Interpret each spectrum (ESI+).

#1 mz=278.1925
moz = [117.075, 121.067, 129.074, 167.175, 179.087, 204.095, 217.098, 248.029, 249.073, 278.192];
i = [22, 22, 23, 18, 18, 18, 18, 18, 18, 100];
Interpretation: Best ion formula, uncertain: C20H24N+. This scan alone may not settle the call. Some main peaks are unassigned, so the spectrum may be mixed. Observed at 66 s.

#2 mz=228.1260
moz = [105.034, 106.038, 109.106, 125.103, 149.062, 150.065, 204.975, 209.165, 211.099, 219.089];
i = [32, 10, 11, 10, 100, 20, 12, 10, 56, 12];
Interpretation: Precursor loses NH3 to 211.099. Best ion formula, uncertain: C11H18NO4+. Observed at 66 s.

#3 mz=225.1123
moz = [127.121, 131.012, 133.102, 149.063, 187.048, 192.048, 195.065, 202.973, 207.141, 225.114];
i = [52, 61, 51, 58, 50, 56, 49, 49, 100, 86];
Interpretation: Unknown. Observed at 67 s.

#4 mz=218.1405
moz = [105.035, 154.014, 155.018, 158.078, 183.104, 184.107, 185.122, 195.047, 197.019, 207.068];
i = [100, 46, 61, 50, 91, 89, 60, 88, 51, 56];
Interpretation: Precursor loses H2O + NH3 to 183.104. Fragments: 183.104 C10H15O3+, 105.035 C7H5O+. Best ion formula, uncertain: C10H20NO4+. Some main peaks are unassigned, so the spectrum may be mixed. Observed at 67 s.

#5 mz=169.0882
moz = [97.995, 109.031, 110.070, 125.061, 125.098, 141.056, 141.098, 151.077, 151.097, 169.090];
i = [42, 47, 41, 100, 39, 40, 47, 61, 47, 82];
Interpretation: Precursor loses H2O to 151.077, C2H4 to 141.056, CO2 to 125.098. Tentative formulas, best first: C9H13O3+ 0.71. The first would be C9H12O3 as [M+H]+. Observed at 68 s.

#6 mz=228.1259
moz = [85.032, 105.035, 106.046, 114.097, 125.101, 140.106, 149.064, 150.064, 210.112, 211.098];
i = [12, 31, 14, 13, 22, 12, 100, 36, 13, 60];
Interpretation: Precursor loses NH3 to 211.098. The ion is C11H18NO4+. This scan alone may not settle the call. Some main peaks are unassigned, so the spectrum may be mixed. Observed at 69 s.

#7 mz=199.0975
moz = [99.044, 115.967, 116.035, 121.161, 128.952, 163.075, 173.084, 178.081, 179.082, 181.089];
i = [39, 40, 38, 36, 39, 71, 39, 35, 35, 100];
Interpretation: Precursor loses 2 H2O to 163.075. Best ion formula, uncertain: C10H15O4+. Some main peaks are unassigned, so the spectrum may be mixed. Observed at 69 s.

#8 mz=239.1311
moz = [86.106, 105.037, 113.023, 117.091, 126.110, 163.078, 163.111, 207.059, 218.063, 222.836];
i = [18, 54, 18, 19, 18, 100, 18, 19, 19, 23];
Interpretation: Best ion formula, uncertain: C13H19O4+. This scan alone may not settle the call. Some main peaks are unassigned, so the spectrum may be mixed. Observed at 70 s.

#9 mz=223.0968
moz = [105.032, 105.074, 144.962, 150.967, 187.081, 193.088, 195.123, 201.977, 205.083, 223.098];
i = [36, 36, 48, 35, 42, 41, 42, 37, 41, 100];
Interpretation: Precursor loses CH2O to 193.088. Best ion formula, uncertain: C12H15O4+. This scan alone may not settle the call. Some main peaks are unassigned, so the spectrum may be mixed. Observed at 71 s.

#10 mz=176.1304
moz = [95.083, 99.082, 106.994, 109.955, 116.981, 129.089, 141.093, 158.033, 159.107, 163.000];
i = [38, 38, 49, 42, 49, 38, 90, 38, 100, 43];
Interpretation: Precursor loses H2O + NH3 to 141.093. The ion is C8H18NO3+. This scan alone may not settle the call. Some main peaks are unassigned, so the spectrum may be mixed. Observed at 72 s.

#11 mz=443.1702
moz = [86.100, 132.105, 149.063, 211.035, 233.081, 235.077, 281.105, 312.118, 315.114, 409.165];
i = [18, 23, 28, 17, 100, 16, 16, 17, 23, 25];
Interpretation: Low-mass fragments fit 132.105 C6H14NO2+. Observed at 73 s.

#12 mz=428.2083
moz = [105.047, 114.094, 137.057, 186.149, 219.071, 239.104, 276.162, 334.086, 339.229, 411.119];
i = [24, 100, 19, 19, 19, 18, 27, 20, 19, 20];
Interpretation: Low-mass fragments fit 114.094 C6H12NO+. Observed at 74 s.

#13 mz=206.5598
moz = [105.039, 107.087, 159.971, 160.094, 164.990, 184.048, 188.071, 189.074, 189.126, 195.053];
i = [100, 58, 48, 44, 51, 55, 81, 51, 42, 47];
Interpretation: No annotation. Observed at 75 s.

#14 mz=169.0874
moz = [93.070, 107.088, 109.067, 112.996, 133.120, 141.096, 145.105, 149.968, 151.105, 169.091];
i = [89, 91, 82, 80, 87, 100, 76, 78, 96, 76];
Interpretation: Best ion formula, uncertain: C9H13O3+. Observed at 75 s.

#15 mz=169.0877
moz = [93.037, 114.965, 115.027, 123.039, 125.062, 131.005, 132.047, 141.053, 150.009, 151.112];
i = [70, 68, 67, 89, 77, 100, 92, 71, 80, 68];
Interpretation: Best ion formula, uncertain: C9H13O3+. This scan alone may not settle the call. Some main peaks are unassigned, so the spectrum may be mixed. Observed at 76 s.

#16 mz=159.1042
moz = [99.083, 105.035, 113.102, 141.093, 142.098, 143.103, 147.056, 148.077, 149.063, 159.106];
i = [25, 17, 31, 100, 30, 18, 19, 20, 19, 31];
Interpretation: Precursor loses H2O to 141.093, C2H4O2 to 99.083. The ion is C8H15O3+. This scan alone may not settle the call. Observed at 77 s.

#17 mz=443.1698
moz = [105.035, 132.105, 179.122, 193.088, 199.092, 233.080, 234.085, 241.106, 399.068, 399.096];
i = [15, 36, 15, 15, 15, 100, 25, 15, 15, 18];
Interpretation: Best ion formula, uncertain: C22H28NaO8+. Observed at 78 s.

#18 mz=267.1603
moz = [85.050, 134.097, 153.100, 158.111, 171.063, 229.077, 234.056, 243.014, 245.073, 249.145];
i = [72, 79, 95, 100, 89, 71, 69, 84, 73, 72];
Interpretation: Best ion formula, uncertain: C15H23O4+. Some main peaks are unassigned, so the spectrum may be mixed. Observed at 80 s.

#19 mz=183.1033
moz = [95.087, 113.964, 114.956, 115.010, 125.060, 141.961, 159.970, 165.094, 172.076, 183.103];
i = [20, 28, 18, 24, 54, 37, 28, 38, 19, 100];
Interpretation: Precursor loses H2O to 165.094. The ion is C10H15O3+. Some main peaks are unassigned, so the spectrum may be mixed. Observed at 82 s.

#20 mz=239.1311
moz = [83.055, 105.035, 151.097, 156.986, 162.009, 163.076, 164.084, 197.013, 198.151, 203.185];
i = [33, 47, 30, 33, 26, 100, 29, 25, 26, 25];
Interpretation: Best ion formula, uncertain: C13H19O4+. This scan alone may not settle the call. Some main peaks are unassigned, so the spectrum may be mixed. Observed at 82 s.

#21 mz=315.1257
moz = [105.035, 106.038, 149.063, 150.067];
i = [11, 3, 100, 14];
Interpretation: [M+H]+ of C18H18O5; best candidate, uncertain: Diethylene glycol dibenzoate, O=C(OCCOCCOC(=O)c1ccccc1)c1ccccc1. Another ion of the same compound would help confirm this. Observed at 85 s.

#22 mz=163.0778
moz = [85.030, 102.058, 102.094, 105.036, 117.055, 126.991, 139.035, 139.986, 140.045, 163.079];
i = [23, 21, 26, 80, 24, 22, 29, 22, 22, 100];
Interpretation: Precursor loses C6H6 to 85.030. Best ion formula, uncertain: C10H11O2+. This scan alone may not settle the call. Some main peaks are unassigned, so the spectrum may be mixed. Observed at 87 s.

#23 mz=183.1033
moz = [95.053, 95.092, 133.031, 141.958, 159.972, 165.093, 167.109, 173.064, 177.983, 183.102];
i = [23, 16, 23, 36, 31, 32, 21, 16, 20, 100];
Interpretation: Precursor loses H2O to 165.093. Best ion formula, uncertain: C10H15O3+. Some main peaks are unassigned, so the spectrum may be mixed. Observed at 87 s.

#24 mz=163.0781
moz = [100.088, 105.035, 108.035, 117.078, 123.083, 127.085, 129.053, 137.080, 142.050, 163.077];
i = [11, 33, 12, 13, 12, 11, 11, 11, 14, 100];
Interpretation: Best ion formula, uncertain: C10H11O2+. This scan alone may not settle the call. Observed at 88 s.

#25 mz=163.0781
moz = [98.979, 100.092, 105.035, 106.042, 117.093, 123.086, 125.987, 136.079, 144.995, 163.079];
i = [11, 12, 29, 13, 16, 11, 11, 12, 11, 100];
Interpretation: Best ion formula, uncertain: C10H11O2+. This scan alone may not settle the call. Observed at 90 s.

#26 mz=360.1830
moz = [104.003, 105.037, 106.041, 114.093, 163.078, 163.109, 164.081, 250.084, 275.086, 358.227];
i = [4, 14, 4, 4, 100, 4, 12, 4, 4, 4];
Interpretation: Best ion formula, uncertain: C20H26NO5+. Observed at 90 s.

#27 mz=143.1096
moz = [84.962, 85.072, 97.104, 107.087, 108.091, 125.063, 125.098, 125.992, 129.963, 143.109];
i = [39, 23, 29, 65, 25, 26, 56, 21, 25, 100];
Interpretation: Precursor loses H2O to 125.098, 2 H2O to 107.087, CH2O2 to 97.104. Observed at 90 s.

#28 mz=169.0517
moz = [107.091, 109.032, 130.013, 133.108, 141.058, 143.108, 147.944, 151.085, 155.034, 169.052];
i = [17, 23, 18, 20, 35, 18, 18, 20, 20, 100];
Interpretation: Precursor loses CO to 141.058. Best ion formula, uncertain: C8H9O4+. This scan alone may not settle the call. Some main peaks are unassigned, so the spectrum may be mixed. Observed at 90 s.

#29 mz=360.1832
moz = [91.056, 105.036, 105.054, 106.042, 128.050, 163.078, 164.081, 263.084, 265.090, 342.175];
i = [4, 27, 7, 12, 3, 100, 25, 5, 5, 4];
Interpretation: Likely Di(propylene glycol) dibenzoate, CC(COCC(C)OC(=O)c1ccccc1)OC(=O)c1ccccc1 or a close isomer (C20H22O5, [M+NH4]+). Class: Benzene and substituted derivatives. Observed at 91 s.
Ranked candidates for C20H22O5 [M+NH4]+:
Di(propylene glycol) dibenzoate, CC(COCC(C)OC(=O)c1ccccc1)OC(=O)c1ccccc1: 0.30
2-(2-benzoyloxypropoxy)propyl benzoate, CC(COC(=O)c1ccccc1)OCC(C)OC(=O)c1ccccc1: 0.14
2-(1-benzoyloxypropan-2-yloxy)propyl benzoate, CC(COC(=O)c1ccccc1)OC(C)COC(=O)c1ccccc1: 0.06
3-(3-benzoyloxypropoxy)propyl benzoate, O=C(OCCCOCCCOC(=O)c1ccccc1)c1ccccc1: 0.04
not listed: 0.46

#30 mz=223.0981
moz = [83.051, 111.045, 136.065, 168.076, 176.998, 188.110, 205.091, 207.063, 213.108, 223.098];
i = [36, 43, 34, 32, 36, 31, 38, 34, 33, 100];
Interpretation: Best ion formula, uncertain: C12H15O4+. Some main peaks are unassigned, so the spectrum may be mixed. Observed at 93 s.

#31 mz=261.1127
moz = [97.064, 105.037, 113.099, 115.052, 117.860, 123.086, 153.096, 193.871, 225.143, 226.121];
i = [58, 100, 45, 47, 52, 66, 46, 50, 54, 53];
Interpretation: Precursor loses C6H10O4 to 115.052. Best ion formula, uncertain: C13H18NaO4+. Another ion of the same compound would help confirm this. Some main peaks are unassigned, so the spectrum may be mixed. Observed at 95 s.

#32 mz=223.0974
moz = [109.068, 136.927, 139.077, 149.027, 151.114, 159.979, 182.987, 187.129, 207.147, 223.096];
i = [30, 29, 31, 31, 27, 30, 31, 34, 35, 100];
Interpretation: Best ion formula, uncertain: C12H15O4+. This scan alone may not settle the call. Observed at 96 s.

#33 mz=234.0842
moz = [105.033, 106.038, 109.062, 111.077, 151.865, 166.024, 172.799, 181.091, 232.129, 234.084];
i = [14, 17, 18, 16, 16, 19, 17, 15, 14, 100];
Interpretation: No annotation. Observed at 96 s.

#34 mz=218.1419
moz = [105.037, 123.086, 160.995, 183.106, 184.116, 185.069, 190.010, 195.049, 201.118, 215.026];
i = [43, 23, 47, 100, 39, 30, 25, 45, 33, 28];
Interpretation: Precursor loses H2O + NH3 to 183.106. The ion is C10H20NO4+. This scan alone may not settle the call. Some main peaks are unassigned, so the spectrum may be mixed. Observed at 98 s.

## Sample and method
Source: Homo sapiens
Mass spectrometer: maXis
Preparation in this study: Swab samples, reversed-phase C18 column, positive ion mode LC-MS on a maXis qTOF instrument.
Material: skin swab, foot
Method: C18 column, positive mode, maXis
Data set: Surferbiome Morocco
Tags: surferbiome, americangut
Repository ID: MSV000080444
